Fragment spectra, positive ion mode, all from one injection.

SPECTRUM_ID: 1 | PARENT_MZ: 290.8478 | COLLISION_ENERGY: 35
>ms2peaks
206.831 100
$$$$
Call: Likely inorganic or metal-containing ion. Confidence 0.65. RT 5.7 min.

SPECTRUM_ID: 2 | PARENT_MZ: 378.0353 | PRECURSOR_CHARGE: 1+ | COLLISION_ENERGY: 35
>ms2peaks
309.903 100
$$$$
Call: Likely inorganic or metal-containing ion. This scan alone may not settle the call. Confidence 0.78. RT 5.8 min.

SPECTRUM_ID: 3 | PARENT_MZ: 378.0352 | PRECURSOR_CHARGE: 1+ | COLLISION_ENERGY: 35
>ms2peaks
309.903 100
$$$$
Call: Likely inorganic or metal-containing ion. This scan alone may not settle the call. Confidence 0.78. RT 5.8 min.

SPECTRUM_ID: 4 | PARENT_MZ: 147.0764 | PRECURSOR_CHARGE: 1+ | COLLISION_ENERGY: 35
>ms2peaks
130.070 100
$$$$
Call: Tentative composition C5H11N2O3+. Some main peaks are unassigned, so the spectrum may be mixed. RT 5.8 min.

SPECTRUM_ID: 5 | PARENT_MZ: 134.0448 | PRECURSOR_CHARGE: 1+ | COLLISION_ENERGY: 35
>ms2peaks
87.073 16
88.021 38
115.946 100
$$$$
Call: Tentative composition C4H8NO4+. This scan alone may not settle the call. Some main peaks are unassigned, so the spectrum may be mixed. RT 5.8 min.

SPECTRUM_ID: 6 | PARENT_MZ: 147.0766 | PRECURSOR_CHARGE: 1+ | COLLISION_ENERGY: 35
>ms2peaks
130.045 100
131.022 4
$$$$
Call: The ion is C5H11N2O3+. This scan alone may not settle the call. Some main peaks are unassigned, so the spectrum may be mixed. RT 5.8 min.

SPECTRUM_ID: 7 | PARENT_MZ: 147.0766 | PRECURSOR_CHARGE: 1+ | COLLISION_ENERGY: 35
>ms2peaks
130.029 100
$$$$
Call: Tentative composition C5H11N2O3+. This scan alone may not settle the call. Some main peaks are unassigned, so the spectrum may be mixed. RT 5.9 min.

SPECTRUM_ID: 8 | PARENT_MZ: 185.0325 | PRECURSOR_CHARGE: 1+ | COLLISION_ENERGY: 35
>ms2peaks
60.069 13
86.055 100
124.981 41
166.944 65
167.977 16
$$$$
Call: Tentative composition C5H10KN2O3+. This ion alone may not settle the call. Some main peaks are unassigned, so the spectrum may be mixed. RT 5.9 min.

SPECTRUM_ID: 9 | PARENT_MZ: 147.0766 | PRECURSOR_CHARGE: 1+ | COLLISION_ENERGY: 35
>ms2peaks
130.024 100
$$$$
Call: The ion is C5H11N2O3+. This scan alone may not settle the call. Some main peaks are unassigned, so the spectrum may be mixed. RT 5.9 min.

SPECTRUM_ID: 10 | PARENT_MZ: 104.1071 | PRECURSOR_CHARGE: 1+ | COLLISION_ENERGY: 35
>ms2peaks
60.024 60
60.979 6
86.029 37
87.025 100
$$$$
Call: The ion is C5H14NO+. This scan alone may not settle the call. Some main peaks are unassigned, so the spectrum may be mixed. RT 6.0 min.

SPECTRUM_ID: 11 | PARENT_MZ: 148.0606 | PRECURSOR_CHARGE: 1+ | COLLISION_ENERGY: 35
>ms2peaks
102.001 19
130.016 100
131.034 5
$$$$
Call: Tentative composition C5H10NO4+. This scan alone may not settle the call. Some main peaks are unassigned, so the spectrum may be mixed. RT 6.0 min.

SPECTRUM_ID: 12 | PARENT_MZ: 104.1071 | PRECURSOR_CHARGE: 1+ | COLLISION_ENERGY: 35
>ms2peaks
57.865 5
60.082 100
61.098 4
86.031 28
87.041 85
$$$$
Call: The ion is C5H14NO+. Some main peaks are unassigned, so the spectrum may be mixed. RT 6.0 min.

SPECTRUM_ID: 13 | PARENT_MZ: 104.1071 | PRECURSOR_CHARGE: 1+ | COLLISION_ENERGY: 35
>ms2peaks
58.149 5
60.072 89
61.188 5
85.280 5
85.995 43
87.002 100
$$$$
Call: The ion is C5H14NO+. This scan alone may not settle the call. Some main peaks are unassigned, so the spectrum may be mixed. RT 6.1 min.

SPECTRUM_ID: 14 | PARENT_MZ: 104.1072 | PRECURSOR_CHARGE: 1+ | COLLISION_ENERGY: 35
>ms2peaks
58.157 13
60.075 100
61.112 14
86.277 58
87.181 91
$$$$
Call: Tentative composition C5H14NO+. This scan alone may not settle the call. Some main peaks are unassigned, so the spectrum may be mixed. RT 6.1 min.

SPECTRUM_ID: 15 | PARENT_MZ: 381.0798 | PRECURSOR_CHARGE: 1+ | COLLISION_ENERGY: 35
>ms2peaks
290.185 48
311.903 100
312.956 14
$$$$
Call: Likely inorganic or metal-containing ion. Confidence 0.65. RT 6.2 min.

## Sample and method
Listed for the study as a whole: Jatropha curcas, blank sample
Acquired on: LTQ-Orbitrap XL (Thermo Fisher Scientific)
This injection: tissue: fruit; organism: Jatropha curcas; dev stage: stage 4
Data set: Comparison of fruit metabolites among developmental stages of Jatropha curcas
